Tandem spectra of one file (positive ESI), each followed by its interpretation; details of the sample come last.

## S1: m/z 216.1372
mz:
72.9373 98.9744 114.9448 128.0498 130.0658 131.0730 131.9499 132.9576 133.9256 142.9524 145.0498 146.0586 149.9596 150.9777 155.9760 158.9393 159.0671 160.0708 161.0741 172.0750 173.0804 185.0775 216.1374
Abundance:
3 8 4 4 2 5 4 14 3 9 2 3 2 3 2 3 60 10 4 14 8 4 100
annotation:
- - - [C9H6N+ (loss of C5H12O)] - - - - - - - [C9H8NO+ (loss of C5H10)] - - - - [C10H9NO+•] - - [C11H10NO+ (loss of C3H8)] - - [C14H18NO+ (precursor)]
Which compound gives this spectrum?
[M+H]+ of C14H17NO; best candidate, uncertain: Pseudane V, CCCCCc1cc(=O)c2ccccc2[nH]1. Class: Quinolines and derivatives. A better scan would help confirm this. RT = 256 s.
Possible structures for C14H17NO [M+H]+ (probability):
- Pseudane V, CCCCCc1cc(=O)c2ccccc2[nH]1 (0.55)
- 2-isopentylquinoline-4-one, CC(C)CCc1cc(=O)c2ccccc2[nH]1 (0.07)
- not listed (0.38)

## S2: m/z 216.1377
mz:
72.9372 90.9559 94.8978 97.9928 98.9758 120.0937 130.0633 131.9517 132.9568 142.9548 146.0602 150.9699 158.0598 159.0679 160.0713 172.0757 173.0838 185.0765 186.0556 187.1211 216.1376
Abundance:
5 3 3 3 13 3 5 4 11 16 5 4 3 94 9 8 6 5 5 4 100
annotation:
- - - - - - - - - - [C9H8NO+ (loss of C5H10)] - - [C10H9NO+•] - [C11H10NO+ (loss of C3H8)] - - - - [C14H18NO+ (precursor)]
Best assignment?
[M+H]+ of C14H17NO; best candidate, uncertain: Pseudane V, CCCCCc1cc(=O)c2ccccc2[nH]1. Class: Quinolines and derivatives. RT = 258 s.
Possible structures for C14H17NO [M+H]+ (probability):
- Pseudane V, CCCCCc1cc(=O)c2ccccc2[nH]1 (0.57)
- 2-isopentylquinoline-4-one, CC(C)CCc1cc(=O)c2ccccc2[nH]1 (0.08)
- not listed (0.35)

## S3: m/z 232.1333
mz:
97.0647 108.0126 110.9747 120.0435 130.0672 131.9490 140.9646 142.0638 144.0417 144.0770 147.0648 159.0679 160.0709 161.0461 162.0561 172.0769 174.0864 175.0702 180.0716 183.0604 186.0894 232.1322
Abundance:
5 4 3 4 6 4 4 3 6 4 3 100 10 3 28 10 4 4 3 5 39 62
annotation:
[C6H9O+ (loss of C8H9NO)] - - [C7H6NO+ (loss of C7H12O)] - - - - - - - [C10H9NO+•] - - - - - - - - - [C14H18NO2+ (precursor)]
What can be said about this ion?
C14H18NO2+; most likely C14H17NO2 as [M+H]+. No structure assigned. Class: Quinolines and derivatives. A better scan would help confirm this. RT = 260 s.
Possible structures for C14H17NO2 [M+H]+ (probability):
- 1-hydroxy-2-pentylquinolin-4-one, CCCCCc1cc(=O)c2ccccc2n1O (0.45)
- not listed (0.55)

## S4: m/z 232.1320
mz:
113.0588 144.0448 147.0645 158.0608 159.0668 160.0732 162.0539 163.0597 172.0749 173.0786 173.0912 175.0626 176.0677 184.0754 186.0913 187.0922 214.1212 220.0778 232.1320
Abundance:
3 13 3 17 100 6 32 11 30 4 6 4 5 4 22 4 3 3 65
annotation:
- [C9H6NO+ (loss of C5H12O)] - - [C10H9NO+•] - [C9H8NO2+ (loss of C5H10)] - [C11H10NO+ (loss of C3H8O)] - - - - [C12H10NO+ (loss of C2H8O)] [C12H12NO+ (loss of C2H6O)] - - - [C14H18NO2+ (precursor)]
What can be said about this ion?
[M+H]+ of C14H17NO2; best candidate, uncertain: 1-hydroxy-2-pentylquinolin-4-one, CCCCCc1cc(=O)c2ccccc2n1O. Class: Quinolines and derivatives. RT = 261 s.
Possible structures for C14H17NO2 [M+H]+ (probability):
- 1-hydroxy-2-pentylquinolin-4-one, CCCCCc1cc(=O)c2ccccc2n1O (0.57)
- not listed (0.43)

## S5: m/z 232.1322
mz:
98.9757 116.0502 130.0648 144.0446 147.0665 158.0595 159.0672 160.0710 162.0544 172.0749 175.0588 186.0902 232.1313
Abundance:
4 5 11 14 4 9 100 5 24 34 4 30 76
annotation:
- [C8H6N+ (loss of C6H12O2)] [C9H8N+ (loss of C5H10O2)] [C9H6NO+ (loss of C5H12O)] - [C10H8NO+ (loss of C4H10O)] [C10H9NO+•] - [C9H8NO2+ (loss of C5H10)] [C11H10NO+ (loss of C3H8O)] - [C12H12NO+ (loss of C2H6O)] [C14H18NO2+ (precursor)]
Annotation?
[M+H]+ of C14H17NO2; best candidate, uncertain: 1-hydroxy-2-pentylquinolin-4-one, CCCCCc1cc(=O)c2ccccc2n1O. Class: Quinolines and derivatives. RT = 263 s.
Possible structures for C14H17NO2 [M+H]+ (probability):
- 1-hydroxy-2-pentylquinolin-4-one, CCCCCc1cc(=O)c2ccccc2n1O (0.57)
- not listed (0.43)

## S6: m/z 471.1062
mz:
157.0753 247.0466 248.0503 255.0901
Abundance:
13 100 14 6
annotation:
[C10H9N2+] - - -
Best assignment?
Tentative composition C26H16N4NaO4+. RT = 265 s

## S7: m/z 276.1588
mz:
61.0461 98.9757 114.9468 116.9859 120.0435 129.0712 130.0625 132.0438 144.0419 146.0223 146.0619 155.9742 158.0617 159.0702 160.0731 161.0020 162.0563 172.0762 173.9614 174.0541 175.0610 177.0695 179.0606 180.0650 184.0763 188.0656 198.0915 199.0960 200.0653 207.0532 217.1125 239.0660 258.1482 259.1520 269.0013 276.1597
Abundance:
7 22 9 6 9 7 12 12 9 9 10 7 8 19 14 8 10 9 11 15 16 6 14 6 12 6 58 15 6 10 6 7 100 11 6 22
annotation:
- - - - [C7H6NO+ (loss of C9H16O2)] - - [C8H6NO+ (loss of C8H16O2)] - - - - - - - - - [C11H10NO+ (loss of C5H12O2)] - [C10H8NO2+ (loss of C6H14O)] [C10H9NO2+•] [C14H9+ (loss of C2H13NO3)] - - - - [C13H12NO+ (loss of C3H10O2)] - - - - - [C16H20NO2+ (loss of H2O)] - - [C16H22NO3+ (precursor)]
Which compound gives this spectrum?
Composition C16H22NO3+; not identified further. A better scan would help confirm this. RT = 266 s

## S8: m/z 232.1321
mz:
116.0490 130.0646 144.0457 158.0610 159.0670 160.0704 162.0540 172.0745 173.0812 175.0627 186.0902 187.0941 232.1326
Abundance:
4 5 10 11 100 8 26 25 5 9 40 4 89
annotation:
- [C9H8N+ (loss of C5H10O2)] - - [C10H9NO+•] - [C9H8NO2+ (loss of C5H10)] [C11H10NO+ (loss of C3H8O)] - - [C12H12NO+ (loss of C2H6O)] - [C14H18NO2+ (precursor)]
Which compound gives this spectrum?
[M+H]+ of C14H17NO2; best candidate, uncertain: 1-hydroxy-2-pentylquinolin-4-one, CCCCCc1cc(=O)c2ccccc2n1O. Class: Quinolines and derivatives. RT = 267 s.
Possible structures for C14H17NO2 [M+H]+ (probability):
- 1-hydroxy-2-pentylquinolin-4-one, CCCCCc1cc(=O)c2ccccc2n1O (0.59)
- not listed (0.41)

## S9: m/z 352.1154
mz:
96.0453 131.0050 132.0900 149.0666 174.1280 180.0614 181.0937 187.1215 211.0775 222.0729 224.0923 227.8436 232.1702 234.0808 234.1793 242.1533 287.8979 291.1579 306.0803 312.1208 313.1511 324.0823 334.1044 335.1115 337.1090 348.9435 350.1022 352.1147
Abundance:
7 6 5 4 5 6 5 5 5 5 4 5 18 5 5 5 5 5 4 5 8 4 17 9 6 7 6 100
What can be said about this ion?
Tentative composition C20H18NO5+. A better scan would help confirm this. RT = 271 s

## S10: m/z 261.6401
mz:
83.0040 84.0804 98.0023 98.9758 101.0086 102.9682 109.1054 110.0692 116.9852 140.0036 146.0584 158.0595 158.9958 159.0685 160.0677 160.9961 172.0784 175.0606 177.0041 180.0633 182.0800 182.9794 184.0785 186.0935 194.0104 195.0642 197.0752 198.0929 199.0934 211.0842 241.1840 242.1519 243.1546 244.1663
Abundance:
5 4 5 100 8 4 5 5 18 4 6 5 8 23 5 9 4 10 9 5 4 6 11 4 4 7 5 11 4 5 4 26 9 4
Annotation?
Likely inorganic or metal-containing ion. A better scan would help confirm this. RT = 276 s

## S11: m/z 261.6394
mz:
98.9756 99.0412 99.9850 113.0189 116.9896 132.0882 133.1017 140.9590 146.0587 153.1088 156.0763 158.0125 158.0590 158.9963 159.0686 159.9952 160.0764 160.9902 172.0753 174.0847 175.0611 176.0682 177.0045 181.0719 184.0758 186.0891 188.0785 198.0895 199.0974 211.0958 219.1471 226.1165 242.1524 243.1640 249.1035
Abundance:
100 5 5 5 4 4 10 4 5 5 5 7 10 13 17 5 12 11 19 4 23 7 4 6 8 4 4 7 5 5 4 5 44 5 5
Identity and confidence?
Likely inorganic or metal-containing ion. A better scan would help confirm this. RT = 278 s

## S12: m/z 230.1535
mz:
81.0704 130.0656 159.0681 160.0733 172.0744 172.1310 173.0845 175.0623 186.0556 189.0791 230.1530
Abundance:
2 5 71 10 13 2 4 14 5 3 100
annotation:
- [C9H8N+ (loss of C6H12O)] [C10H9NO+•] - [C11H10NO+ (loss of C4H10)] - - - - - [C15H20NO+ (precursor)]
Which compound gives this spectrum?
C15H20NO+; most likely C15H19NO as [M+H]+. No structure assigned. A better scan would help confirm this. RT = 292 s.
Possible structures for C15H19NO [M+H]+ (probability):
- 2-hexyl-1H-quinolin-4-one, CCCCCCc1cc(=O)c2ccccc2[nH]1 (in silico) (0.12)
- 2-(2,3-dimethylbutyl)quinoline-4-one, CC(C)C(C)Cc1cc(=O)c2ccccc2[nH]1 (0.04)
- not listed (0.84)

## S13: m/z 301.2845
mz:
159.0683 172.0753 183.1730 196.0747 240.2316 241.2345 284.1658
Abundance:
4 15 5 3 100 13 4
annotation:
- - [C12H23O+ (loss of C5H14N2O)] - [C15H30NO+ (loss of C2H7NO)] - -
Best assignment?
Tentatively lauramidopropyl dimethylamine oxide, CCCCCCCCCCCC(=O)NCCC[N+](C)(C)[O-] or a related isomer (C17H36N2O2, [M+H]+). A better scan would help confirm this. RT = 294 s.
Possible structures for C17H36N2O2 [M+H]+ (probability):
- lauramidopropyl dimethylamine oxide, CCCCCCCCCCCC(=O)NCCC[N+](C)(C)[O-] (0.54)
- not listed (0.46)

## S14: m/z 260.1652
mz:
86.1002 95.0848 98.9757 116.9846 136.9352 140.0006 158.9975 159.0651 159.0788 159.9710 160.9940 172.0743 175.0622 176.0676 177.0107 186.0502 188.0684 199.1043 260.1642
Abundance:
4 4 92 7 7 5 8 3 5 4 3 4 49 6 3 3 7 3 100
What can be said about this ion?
Likely calcium adduct ion: CaC10H26N3O2+. RT = 297 s

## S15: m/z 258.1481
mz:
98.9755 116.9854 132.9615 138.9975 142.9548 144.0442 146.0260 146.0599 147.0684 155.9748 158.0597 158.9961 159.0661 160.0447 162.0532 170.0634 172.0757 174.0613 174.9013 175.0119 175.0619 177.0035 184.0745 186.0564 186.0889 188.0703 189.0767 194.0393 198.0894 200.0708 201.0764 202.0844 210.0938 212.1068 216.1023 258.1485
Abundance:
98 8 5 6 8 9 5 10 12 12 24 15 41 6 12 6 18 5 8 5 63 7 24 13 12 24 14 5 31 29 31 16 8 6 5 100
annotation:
- - - - - [C9H6NO+ (loss of C7H14O)] - [C9H8NO+ (loss of C7H12O)] [C9H9NO+•] - [C10H8NO+ (loss of C6H12O)] - - - - - [C11H10NO+ (loss of C5H10O)] - - - [C10H9NO2+•] - [C12H10NO+ (loss of C4H10O)] - - [C11H10NO2+ (loss of C5H10)] [C11H11NO2+•] - [C13H12NO+ (loss of C3H8O)] [C12H10NO2+ (loss of C4H10)] [C12H11NO2+•] [C12H12NO2+ (loss of C4H8)] - [C14H14NO+ (loss of C2H6O)] [C13H14NO2+ (loss of C3H6)] [C16H20NO2+ (precursor)]
Which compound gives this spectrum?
Tentative composition C16H20NO2+. RT = 300 s.
Possible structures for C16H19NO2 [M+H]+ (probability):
- CCCCC=CCc1cc(=O)c2ccccc2n1O (in silico) (0.11)
- 3-[(E)-hept-2-enyl]-1-hydroxyquinolin-4-one, CCCCC=CCc1cn(O)c2ccccc2c1=O (0.07)
- not listed (0.82)

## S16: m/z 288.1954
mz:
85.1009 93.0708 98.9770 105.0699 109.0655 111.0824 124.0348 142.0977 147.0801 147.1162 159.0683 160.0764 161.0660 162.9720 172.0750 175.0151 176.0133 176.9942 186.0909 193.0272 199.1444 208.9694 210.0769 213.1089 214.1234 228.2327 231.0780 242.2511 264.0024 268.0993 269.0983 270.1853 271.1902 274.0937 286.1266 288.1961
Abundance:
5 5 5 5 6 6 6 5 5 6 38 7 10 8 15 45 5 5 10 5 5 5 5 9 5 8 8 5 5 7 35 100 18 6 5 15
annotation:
[C6H13+] - - [C8H9+ (loss of C10H17NO2)] [C7H9O+ (loss of C11H17NO)] - - - [C10H11O+ (loss of C8H15NO)] [C11H15+ (loss of C7H11NO2)] [C10H9NO+•] - - - [C11H10NO+ (loss of C7H16O)] - - - [C12H12NO+ (loss of C6H14O)] - - - - - [C14H16NO+ (loss of C4H10O)] - - - - - - [C18H24NO+ (loss of H2O)] - - - [C18H26NO2+ (precursor)]
What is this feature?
Tentative composition C18H26NO2+. RT = 300 s

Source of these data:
Sample origin: Pseudomonas aeruginosa
MS platform: impact
Study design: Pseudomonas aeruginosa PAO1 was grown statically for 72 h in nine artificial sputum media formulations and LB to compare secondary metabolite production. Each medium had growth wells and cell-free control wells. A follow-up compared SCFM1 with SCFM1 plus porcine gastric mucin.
Sample: time: 72 h; setting: static 24-well plate, 37 C; strain: PAO1; medium: LB
Study: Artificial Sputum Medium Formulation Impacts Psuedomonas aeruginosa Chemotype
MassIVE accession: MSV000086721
